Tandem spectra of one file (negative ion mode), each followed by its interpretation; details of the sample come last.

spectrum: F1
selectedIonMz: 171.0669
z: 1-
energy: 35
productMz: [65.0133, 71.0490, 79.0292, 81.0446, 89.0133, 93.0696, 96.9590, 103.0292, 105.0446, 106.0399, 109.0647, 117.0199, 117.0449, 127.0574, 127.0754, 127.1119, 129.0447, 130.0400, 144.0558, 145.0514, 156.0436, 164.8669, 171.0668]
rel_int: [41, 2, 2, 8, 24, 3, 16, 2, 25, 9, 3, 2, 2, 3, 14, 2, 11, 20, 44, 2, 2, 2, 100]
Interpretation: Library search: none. Formula candidates: C9H7N4-, score 0.52. Assuming C9H7N4-: main product ions: 145.0514 C7H5N4-, 144.0558 C8H6N3-, 130.0400 C7H4N3-, 129.0447 C8H5N2-, 117.0449 C7H5N2-, 106.0399 C5H4N3-, 105.0446 C6H5N2-, 79.0292 C4H3N2-, 65.0133 C3HN2-. Losses from the precursor: HCN to 144.0558. It comes off at 170 s.

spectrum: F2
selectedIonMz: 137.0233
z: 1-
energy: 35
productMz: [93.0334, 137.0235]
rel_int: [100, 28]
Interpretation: [M-H]- of C7H6O3; best candidate, uncertain: Salicylic acid, O=C(O)c1ccccc1O. (p = 0.52). It comes off at 150 s.
Structure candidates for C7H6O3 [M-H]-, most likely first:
- Salicylic acid, O=C(O)c1ccccc1O: 0.52
- 4-Hydroxybenzoic acid, O=C(O)c1ccc(O)cc1: 0.18
- O=C(O)C1=CC(=CO)C=C1: 0.05
- none of these: 0.25
Assigned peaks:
- 93.0334 C6H5O- loss of CO2
- 137.0235 C7H5O3- (precursor)

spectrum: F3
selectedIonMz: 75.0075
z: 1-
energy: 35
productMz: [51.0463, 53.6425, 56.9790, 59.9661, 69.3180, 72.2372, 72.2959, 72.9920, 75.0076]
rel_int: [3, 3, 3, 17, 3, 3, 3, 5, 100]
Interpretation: Reads as inorganic or metal-containing ion. This scan alone may not settle the call. (p = 0.78). It comes off at 169 s.

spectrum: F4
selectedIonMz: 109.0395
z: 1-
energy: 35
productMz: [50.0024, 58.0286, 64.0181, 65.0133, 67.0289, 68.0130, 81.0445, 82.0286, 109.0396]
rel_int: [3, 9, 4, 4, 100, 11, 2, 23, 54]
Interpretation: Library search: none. No formula scored well. Losses from the precursor: HCN to 82.0286, C2H2O to 67.0289. Fragments with one fitting formula: 82.0286 C4H4NO-, 68.0130 C3H2NO-, 67.0289 C3H3N2-. It comes off at 173 s.

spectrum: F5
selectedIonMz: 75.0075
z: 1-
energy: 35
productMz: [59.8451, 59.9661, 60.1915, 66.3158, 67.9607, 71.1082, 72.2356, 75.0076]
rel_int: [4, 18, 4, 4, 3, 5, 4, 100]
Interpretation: Reads as inorganic or metal-containing ion. This scan alone may not settle the call. (p = 0.78). It comes off at 194 s.

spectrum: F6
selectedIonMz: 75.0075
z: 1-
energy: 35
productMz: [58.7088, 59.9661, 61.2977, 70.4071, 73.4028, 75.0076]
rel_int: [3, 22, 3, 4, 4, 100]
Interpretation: Reads as inorganic or metal-containing ion. This scan alone may not settle the call. (p = 0.74). It comes off at 157 s.

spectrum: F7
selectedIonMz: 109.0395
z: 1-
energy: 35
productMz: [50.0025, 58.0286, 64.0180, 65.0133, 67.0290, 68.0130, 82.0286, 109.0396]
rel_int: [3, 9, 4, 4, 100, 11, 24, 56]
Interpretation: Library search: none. No formula scored well. Losses from the precursor: HCN to 82.0286, C2H2O to 67.0290. Fragments with one fitting formula: 82.0286 C4H4NO-, 68.0130 C3H2NO-, 67.0290 C3H3N2-. It comes off at 150 s.

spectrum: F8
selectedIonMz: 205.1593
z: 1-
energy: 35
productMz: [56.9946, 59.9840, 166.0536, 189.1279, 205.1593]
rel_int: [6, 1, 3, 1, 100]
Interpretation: Ion formula probably C14H21O-. Possibly formed in the source. It comes off at 172 s.

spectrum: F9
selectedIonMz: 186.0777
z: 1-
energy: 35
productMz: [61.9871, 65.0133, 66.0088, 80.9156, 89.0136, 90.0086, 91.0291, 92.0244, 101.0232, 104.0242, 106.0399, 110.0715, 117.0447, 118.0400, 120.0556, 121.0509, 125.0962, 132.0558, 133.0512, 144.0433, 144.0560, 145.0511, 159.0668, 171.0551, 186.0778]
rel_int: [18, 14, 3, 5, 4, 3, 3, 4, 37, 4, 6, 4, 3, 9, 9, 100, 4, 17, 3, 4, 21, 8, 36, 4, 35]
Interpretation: Ion formula C9H8N5-; adduct and structure open. This scan alone may not settle the call. (p = 0.97). It comes off at 158 s.
Assigned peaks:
- 65.0133 C3HN2-
- 106.0399 C5H4N3- loss of C4H4N2
- 118.0400 C6H4N3- loss of C3H4N2
- 120.0556 C6H6N3- loss of C3H2N2
- 121.0509 C5H5N4- loss of C4H3N
- 132.0558 C7H6N3- loss of C2H2N2
- 144.0560 C8H6N3- loss of CH2N2
- 145.0511 C7H5N4- loss of C2H3N
- 159.0668 C8H7N4- loss of HCN
- 186.0778 C9H8N5- (precursor)

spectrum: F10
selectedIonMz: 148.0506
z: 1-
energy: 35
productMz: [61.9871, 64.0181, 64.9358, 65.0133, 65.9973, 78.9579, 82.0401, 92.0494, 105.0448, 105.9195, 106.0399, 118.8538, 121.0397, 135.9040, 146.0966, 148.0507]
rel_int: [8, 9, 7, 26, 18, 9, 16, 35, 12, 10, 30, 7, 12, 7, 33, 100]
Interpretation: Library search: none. No formula scored well. Losses from the precursor: HCN to 121.0397, C2H2O to 106.0399, HNCO to 105.0448. Fragments with one fitting formula: 92.0494 C6H6N-, 64.0181 C4H2N-. It comes off at 141 s.

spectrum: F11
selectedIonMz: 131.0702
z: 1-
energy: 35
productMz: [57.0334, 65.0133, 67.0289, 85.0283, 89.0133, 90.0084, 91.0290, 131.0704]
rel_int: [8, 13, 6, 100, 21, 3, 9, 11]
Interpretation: C6H11O3-; most likely C6H12O3 as [M-H]-. No structure assigned. (p = 0.72). It comes off at 166 s.
Assigned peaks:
- 57.0334 C3H5O- loss of C3H6O2
- 85.0283 C4H5O2- loss of C2H6O
- 131.0704 C6H11O3- (precursor)

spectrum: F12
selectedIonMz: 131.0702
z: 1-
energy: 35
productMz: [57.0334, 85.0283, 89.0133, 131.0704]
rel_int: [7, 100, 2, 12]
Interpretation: C6H11O3-; most likely C6H12O3 as [M-H]-. No structure assigned. (p = 0.81). It comes off at 144 s.
Assigned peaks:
- 57.0334 C3H5O- loss of C3H6O2
- 85.0283 C4H5O2- loss of C2H6O
- 131.0704 C6H11O3- (precursor)

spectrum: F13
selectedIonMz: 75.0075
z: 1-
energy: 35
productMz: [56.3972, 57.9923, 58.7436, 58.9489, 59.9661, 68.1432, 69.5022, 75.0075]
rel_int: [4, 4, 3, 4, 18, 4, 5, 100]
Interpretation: Reads as inorganic or metal-containing ion. This scan alone may not settle the call. (p = 0.78). It comes off at 183 s.

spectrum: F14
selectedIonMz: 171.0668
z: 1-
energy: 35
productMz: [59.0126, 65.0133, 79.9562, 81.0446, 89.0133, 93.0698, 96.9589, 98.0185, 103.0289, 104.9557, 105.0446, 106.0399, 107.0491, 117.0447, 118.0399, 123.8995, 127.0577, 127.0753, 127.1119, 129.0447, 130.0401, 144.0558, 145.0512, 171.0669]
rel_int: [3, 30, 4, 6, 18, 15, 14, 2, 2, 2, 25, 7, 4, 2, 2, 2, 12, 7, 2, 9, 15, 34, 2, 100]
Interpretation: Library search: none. Formula candidates: C9H7N4-, score 0.36. Losses from the precursor: HCN to 144.0558, CO2 to 127.0753, CH2O2 + H2O to 107.0491. Fragments with one fitting formula: 93.0698 C7H9-, 81.0446 C4H5N2-, 59.0126 C2H3O2-. It comes off at 147 s.

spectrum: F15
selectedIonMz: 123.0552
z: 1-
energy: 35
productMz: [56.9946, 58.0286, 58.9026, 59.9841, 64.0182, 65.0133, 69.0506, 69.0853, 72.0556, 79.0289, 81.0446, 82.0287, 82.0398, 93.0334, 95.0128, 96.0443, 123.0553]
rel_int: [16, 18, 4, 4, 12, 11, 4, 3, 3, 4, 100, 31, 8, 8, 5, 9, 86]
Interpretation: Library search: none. No formula scored well. Losses from the precursor: C2H2O to 81.0446. Fragments with one fitting formula: 82.0287 C4H4NO-, 81.0446 C4H5N2-, 64.0182 C4H2N-. The spectrum may be mixed. It comes off at 152 s.

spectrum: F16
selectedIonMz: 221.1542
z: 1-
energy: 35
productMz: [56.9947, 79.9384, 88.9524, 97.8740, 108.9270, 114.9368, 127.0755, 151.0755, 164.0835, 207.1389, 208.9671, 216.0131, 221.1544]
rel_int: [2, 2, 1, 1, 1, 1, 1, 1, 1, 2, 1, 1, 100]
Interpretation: Ion formula probably C14H21O2-. It comes off at 168 s.

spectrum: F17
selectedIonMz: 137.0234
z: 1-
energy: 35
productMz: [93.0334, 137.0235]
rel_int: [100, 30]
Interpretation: Ion formula probably C7H5O3-. (p = 0.52). It comes off at 162 s.
Assigned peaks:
- 93.0334 C6H5O- loss of CO2
- 137.0235 C7H5O3- (precursor)

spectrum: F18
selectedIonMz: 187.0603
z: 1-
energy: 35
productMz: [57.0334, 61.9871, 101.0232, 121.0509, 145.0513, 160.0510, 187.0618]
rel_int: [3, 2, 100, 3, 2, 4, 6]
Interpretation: Ion formula probably C8H11O5-. (p = 0.82). It comes off at 147 s.
Assigned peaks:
- 101.0232 C4H5O3- loss of C4H6O2

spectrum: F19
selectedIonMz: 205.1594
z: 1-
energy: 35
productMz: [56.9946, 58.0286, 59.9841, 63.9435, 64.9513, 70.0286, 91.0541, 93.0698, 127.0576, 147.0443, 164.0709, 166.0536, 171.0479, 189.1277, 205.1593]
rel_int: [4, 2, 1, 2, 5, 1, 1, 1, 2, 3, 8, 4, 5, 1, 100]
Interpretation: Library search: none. No formula scored well. Fragments with one fitting formula: 93.0698 C7H9-, 91.0541 C7H7-. It comes off at 143 s.

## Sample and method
Acquired on: Q Exactive
Material: standard mix of compounds in water
Method: HILIC negative mode DDA
Run type: standard
Sample metadata: sample source: Standards; chromatography: HILIC; SeQuant ZIC- pHILIC (150 x 2.1mm,5um)
Dataset: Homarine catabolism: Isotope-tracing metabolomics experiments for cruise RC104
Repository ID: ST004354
